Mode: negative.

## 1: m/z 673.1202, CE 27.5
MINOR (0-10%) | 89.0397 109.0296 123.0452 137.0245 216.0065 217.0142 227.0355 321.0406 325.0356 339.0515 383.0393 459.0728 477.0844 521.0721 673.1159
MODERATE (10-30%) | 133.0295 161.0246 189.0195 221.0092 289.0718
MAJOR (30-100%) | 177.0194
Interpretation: Tentatively O=C(O)c1cc(=O)c2c(O)cc3c(c2o1)C(c1c(O)cc2c(c1O)CC(O)C(c1ccc(O)c(O)c1)O2)C(O)C(c1ccc(O)c(O)c1)O3 (C34H26O15, [M-H]-).
Fragment ions: m/z 673.1159 C34H25O15- precursor; m/z 521.0721 C26H17O12-; m/z 477.0844 C25H17O10-; m/z 459.0728 C25H15O9-; m/z 339.0515 C18H11O7-; m/z 325.0356 C17H9O7-; m/z 289.0718 C15H13O6-; m/z 227.0355 C13H7O4-; m/z 177.0194 C9H5O4-; m/z 161.0246 C9H5O3-; m/z 137.0245 C7H5O3-; m/z 133.0295 C8H5O2-; m/z 123.0452 C7H7O2-; m/z 109.0296 C6H5O2-; m/z 89.0397 C7H5-
Ranked candidates for C34H26O15 [M-H]-: O=C(O)c1cc(=O)c2c(O)cc3c(c2o1)C(c1c(O)cc2c(c1O)CC(O)C(c1ccc(O)c(O)c1)O2)C(O)C(c1ccc(O)c(O)c1)O3 0.65; O=C(O)c1cc(=O)c2c(O)cc3c(c2o1)C(c1c(O)cc(O)c2c1OC(c1ccc(O)c(O)c1)C(O)C2)C(O)C(c1ccc(O)c(O)c1)O3 (in silico) 0.04; other 0.31

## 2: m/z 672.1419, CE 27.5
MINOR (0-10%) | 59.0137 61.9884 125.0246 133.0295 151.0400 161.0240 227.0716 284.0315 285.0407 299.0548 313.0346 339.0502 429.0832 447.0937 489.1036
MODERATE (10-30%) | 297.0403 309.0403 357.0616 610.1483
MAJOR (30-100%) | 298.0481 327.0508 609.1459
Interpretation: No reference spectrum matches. No confident formula. Low-mass fragments fit 151.0400 C8H7O3-, 125.0246 C6H5O3-.

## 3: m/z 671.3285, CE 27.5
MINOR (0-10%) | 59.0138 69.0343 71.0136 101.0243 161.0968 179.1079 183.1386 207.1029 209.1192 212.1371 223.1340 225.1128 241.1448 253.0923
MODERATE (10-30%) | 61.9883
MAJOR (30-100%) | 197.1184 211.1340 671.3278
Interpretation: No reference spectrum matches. No confident formula. Low-mass fragments fit 101.0243 C4H5O3-, 71.0136 C3H3O2-, 69.0343 C4H5O-, 59.0138 C2H3O2-.

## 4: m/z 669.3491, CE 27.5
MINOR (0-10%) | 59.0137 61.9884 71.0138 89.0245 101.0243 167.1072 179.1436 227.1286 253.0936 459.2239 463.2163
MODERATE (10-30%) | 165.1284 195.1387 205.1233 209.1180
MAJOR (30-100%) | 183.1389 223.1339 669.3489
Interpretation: A weak lead: MGDG 25:5;O3, C34H54O13, [M-H]-.
Fragment ions: m/z 669.3489 C34H53O13- precursor; m/z 459.2239 C22H35O10-; m/z 253.0936 C9H17O8-; m/z 227.1286 C12H19O4-; m/z 223.1339 C13H19O3-; m/z 209.1180 C12H17O3-; m/z 205.1233 C13H17O2-; m/z 195.1387 C12H19O2-; m/z 183.1389 C11H19O2-; m/z 179.1436 C12H19O-; m/z 167.1072 C10H15O2-; m/z 165.1284 C11H17O-; m/z 101.0243 C4H5O3-; m/z 89.0245 C3H5O3-; m/z 71.0138 C3H3O2-; m/z 59.0137 C2H3O2-

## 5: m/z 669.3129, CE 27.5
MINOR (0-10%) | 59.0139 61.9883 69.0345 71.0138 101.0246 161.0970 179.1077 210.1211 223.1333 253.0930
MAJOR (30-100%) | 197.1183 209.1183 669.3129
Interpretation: C33H49O14-; most likely C33H50O14 as [M-H]-. No structure assigned.
Fragment ions: m/z 669.3129 C33H49O14- precursor; m/z 253.0930 C9H17O8-; m/z 223.1333 C13H19O3-; m/z 209.1183 C12H17O3-; m/z 197.1183 C11H17O3-; m/z 179.1077 C11H15O2-; m/z 161.0970 C11H13O-; m/z 101.0246 C4H5O3-; m/z 71.0138 C3H3O2-; m/z 69.0345 C4H5O-; m/z 59.0139 C2H3O2-

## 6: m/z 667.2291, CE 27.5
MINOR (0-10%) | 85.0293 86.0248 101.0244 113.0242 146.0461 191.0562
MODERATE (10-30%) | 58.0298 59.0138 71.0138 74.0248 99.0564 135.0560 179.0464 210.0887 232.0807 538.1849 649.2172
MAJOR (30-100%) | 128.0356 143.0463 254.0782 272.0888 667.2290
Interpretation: Tentative composition C29H39N4O12S-. Likely class: Carboxylic acids and derivatives.
Fragment ions: m/z 667.2290 C29H39N4O12S- precursor; m/z 538.1849 C27H28N3O9-; m/z 272.0888 C10H14N3O6-; m/z 254.0782 C10H12N3O5-; m/z 232.0807 C13H14NOS-; m/z 210.0887 C9H12N3O3-; m/z 191.0562 C7H11O6-; m/z 179.0464 C8H7N2O3-; m/z 146.0461 C5H8NO4-; m/z 143.0463 C5H7N2O3-; m/z 135.0560 C7H7N2O-; m/z 128.0356 C5H6NO3-; m/z 113.0242 C5H5O3-; m/z 101.0244 C4H5O3-; m/z 99.0564 C4H7N2O-; m/z 86.0248 C3H4NO2-; m/z 85.0293 C4H5O2-; m/z 74.0248 C2H4NO2-; m/z 71.0138 C3H3O2-; m/z 59.0138 C2H3O2-; m/z 58.0298 C2H4NO-

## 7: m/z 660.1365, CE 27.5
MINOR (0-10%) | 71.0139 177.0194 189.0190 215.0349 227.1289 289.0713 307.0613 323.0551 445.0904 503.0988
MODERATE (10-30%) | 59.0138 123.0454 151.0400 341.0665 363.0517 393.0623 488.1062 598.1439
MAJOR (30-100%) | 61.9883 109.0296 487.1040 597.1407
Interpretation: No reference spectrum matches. No confident formula. Low-mass fragments fit 151.0400 C8H7O3-, 123.0454 C7H7O2-, 109.0296 C6H5O2-, 71.0139 C3H3O2-, 59.0138 C2H3O2-.

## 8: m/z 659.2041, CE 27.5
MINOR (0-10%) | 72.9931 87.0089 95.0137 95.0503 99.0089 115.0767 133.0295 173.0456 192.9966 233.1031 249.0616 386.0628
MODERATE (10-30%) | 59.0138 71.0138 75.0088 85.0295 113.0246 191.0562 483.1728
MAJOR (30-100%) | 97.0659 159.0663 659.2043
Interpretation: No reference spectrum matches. Formula candidates: C25H39O20- (score 0.84, explains 93%); C38H31N2O9- (score 0.14, explains 93%). Under C25H39O20-: fragment formulas: 483.1728 C19H31O14-, 249.0616 C9H13O8-, 233.1031 C10H17O6-, 191.0562 C7H11O6-, 173.0456 C7H9O5-, 159.0663 C7H11O4-, 133.0295 C8H5O2-, 115.0767 C6H11O2-, 113.0246 C5H5O3-, 99.0089 C4H3O3-, 97.0659 C6H9O-, 95.0503 C6H7O-, 95.0137 C5H3O2-, 87.0089 C3H3O3-, 85.0295 C4H5O2-, 75.0088 C2H3O3-, 72.9931 C2HO3-, 71.0138 C3H3O2-, 59.0138 C2H3O2-. Precursor loses C6H8O6 to 483.1728.

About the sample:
Study organism: Tamarindus indica
Instrument: Q Exactive
Study: Reference metabolome of Tamarindus indica, several tissues, redundant spectra removed
